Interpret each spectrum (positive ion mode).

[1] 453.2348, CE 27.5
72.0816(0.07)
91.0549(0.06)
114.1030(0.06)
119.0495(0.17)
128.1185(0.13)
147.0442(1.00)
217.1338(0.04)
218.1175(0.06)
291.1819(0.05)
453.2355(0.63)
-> Tentative formulas, best first: C21H33N4O7+ (91% of fragment height). Under C21H33N4O7+: fragments: 218.1175 C13H16NO2+, 217.1338 C13H17N2O+, 147.0442 C9H7O2+, 128.1185 C6H14N3+, 119.0495 C8H7O+, 114.1030 C5H12N3+, 91.0549 C7H7+, 72.0816 C4H10N+.

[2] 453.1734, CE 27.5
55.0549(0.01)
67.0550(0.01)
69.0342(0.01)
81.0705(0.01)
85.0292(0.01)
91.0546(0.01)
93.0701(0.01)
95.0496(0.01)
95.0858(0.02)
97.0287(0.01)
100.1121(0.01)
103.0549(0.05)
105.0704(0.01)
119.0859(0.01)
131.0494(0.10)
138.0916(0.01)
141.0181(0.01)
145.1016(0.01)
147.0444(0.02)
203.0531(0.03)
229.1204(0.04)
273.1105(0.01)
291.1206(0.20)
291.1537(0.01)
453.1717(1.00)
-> Losses from the precursor: C6H10O5 to 291.1206. Low-mass fragments fit 103.0549 C8H7+, 95.0858 C7H11+, 93.0701 C7H9+, 91.0546 C7H7+, 85.0292 C4H5O2+, 81.0705 C6H9+, 69.0342 C4H5O+, 55.0549 C4H7+. Tentative formulas, best first: C20H30NaO10+ (93% of fragment height).

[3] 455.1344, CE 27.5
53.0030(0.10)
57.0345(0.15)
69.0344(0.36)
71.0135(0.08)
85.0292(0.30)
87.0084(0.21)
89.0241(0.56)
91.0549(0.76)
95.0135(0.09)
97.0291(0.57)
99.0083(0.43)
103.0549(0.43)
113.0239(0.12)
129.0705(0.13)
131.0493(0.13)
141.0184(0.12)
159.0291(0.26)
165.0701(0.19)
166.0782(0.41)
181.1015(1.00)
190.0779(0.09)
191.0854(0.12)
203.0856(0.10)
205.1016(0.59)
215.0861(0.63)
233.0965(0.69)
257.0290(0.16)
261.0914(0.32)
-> Tentative formulas, best first: C24H23O9+ (92% of fragment height). Under C24H23O9+: assigned ions: 261.0914 C18H13O2+, 257.0290 C10H9O8+, 233.0965 C17H13O+, 215.0861 C17H11+, 205.1016 C16H13+, 203.0856 C16H11+, 191.0854 C15H11+, 181.1015 C14H13+, 165.0701 C13H9+, 159.0291 C6H7O5+, 141.0184 C6H5O4+, 131.0493 C9H7O+, 129.0705 C10H9+, 113.0239 C5H5O3+, 103.0549 C8H7+, 99.0083 C4H3O3+, 97.0291 C5H5O2+, 95.0135 C5H3O2+, 91.0549 C7H7+, 89.0241 C3H5O3+, 87.0084 C3H3O3+, 85.0292 C4H5O2+, 71.0135 C3H3O2+, 69.0344 C4H5O+, 57.0345 C3H5O+, 53.0030 C3HO+.

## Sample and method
Study organism: Euonymus alatus
Mass spectrometer: Q Exactive
Dataset: Reference metabolome of Euonymus alatus, several tissues, redundant spectra removed
